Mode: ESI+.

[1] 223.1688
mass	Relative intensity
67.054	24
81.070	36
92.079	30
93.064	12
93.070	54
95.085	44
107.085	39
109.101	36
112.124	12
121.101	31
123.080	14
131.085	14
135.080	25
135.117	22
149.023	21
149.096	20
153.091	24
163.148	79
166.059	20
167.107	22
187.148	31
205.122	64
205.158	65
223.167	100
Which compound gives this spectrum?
Precursor loses H2O to 205.158, 2 H2O to 187.148, C4H8 to 167.107, C2H4O2 to 163.148. Fragments with one fitting formula: 167.107 C10H15O2+, 163.148 C12H19+, 153.091 C9H13O2+, 149.096 C10H13O+, 135.117 C10H15+, 135.080 C9H11O+, 121.101 C9H13+, 109.101 C8H13+, 107.085 C8H11+, 95.085 C7H11+, 93.070 C7H9+, 81.070 C6H9+, 67.054 C5H7+. Retention time: 13.9 min.

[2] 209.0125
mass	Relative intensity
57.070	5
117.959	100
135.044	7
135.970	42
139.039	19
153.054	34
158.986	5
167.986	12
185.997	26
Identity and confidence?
Reads as inorganic or metal-containing ion. (p = 0.80). Retention time: 13.9 min.

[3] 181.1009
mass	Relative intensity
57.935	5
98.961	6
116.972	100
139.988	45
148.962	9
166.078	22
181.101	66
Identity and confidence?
Tentative composition C14H13+. The call may need more than this one scan. Much of the strong signal is not assigned to this ion. Retention time: 13.9 min.

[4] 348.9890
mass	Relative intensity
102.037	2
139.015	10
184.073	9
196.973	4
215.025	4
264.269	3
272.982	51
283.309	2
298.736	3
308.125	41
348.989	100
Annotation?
[M+Na]+ of C9H18Cl3O4P; best candidate, uncertain: Tris(1-chloro-2-propyl)phosphate, CC(CCl)OP(=O)(OC(C)CCl)OC(C)CCl. Retention time: 14.0 min.

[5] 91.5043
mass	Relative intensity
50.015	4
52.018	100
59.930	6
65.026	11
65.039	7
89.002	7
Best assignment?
Unassigned. Retention time: 13.9 min.

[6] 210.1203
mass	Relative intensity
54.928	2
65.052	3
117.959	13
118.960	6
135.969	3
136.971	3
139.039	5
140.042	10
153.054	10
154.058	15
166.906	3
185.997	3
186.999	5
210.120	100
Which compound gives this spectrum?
Composition C12H17O3+; not identified further. The selected precursor is its M+1 isotope peak. Retention time: 13.9 min.

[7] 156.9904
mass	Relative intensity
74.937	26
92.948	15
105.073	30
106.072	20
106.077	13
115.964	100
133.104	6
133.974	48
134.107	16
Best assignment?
Reads as inorganic or metal-containing ion. This scan alone may not settle the call. (p = 0.78). Retention time: 13.9 min.

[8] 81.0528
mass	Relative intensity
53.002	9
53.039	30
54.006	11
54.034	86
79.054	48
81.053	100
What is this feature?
Not annotated. Retention time: 13.9 min.

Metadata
Source: Homo sapiens
Material: plasma (reference material SRM 1950)
Method: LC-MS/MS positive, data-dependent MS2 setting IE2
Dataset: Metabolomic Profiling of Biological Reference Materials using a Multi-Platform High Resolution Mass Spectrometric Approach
